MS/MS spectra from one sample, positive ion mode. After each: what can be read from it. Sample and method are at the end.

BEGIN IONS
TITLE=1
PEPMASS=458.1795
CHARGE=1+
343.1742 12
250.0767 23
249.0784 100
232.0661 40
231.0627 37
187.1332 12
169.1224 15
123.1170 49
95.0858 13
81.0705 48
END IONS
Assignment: Best ion formula, uncertain: C24H28NO8+. This scan alone may not settle the call. Confidence 0.64. It comes off at 289 s.

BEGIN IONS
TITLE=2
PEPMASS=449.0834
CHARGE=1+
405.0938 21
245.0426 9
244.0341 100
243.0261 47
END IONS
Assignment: Best ion formula, uncertain: C22H18NaO9+. Another ion of the same compound would help confirm this. Confidence 0.85. It comes off at 292 s.

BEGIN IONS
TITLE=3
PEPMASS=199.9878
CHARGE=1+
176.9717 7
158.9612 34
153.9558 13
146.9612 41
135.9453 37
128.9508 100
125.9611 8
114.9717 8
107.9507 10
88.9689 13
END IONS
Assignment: Reads as inorganic or metal-containing ion. Confidence 0.80. It comes off at 294 s.

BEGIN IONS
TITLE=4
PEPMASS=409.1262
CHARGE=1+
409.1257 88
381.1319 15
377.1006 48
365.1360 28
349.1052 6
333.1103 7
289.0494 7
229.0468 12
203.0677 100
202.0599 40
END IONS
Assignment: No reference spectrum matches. Ranked ion formulas (unconfirmed): C21H22NaO7+ 0.30; C18H26KO8+ 0.10. Losses from the precursor: CO to 381.1319, CH4O to 377.1006, CO2 to 365.1360. It comes off at 292 s.

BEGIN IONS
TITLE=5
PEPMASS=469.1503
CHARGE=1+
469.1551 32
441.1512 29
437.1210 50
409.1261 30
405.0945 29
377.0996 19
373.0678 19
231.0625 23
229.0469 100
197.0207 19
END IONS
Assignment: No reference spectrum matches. Formula: undetermined. It comes off at 291 s.

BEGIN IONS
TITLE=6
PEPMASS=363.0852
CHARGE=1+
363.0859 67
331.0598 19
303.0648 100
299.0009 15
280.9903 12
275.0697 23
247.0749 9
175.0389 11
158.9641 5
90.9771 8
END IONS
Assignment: Main product ions: 331.0598 C20H11O5+, 303.0648 C19H11O4+, 275.0697 C18H11O3+. Best ion formula, uncertain: C21H15O6+. Confidence 0.81. It comes off at 289 s.

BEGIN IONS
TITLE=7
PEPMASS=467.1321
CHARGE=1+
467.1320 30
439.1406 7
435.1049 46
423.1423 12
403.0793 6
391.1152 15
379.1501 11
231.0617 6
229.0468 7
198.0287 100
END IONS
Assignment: Main product ions: 435.1049 C22H20NaO8+, 423.1423 C22H24NaO7+, 391.1152 C21H20NaO6+. C23H24NaO9+; most likely C23H24O9 as [M+Na]+. No structure assigned. Confidence 0.89. It comes off at 292 s.

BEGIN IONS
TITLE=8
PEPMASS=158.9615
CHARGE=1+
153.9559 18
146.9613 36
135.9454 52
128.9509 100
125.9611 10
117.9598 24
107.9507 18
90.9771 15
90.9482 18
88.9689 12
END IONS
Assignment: Reads as inorganic or metal-containing ion. Confidence 0.80. It comes off at 293 s.

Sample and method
Organism or sample type: Stachytarpheta cayennensis
MS platform: Q Exactive
Preparation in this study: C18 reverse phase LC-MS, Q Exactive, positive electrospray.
Latitude and longitude as deposited: 21.63 N, 158.05 W
Material: plant
Method: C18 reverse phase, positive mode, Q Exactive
Extract: methanol-water (4:1)
Title: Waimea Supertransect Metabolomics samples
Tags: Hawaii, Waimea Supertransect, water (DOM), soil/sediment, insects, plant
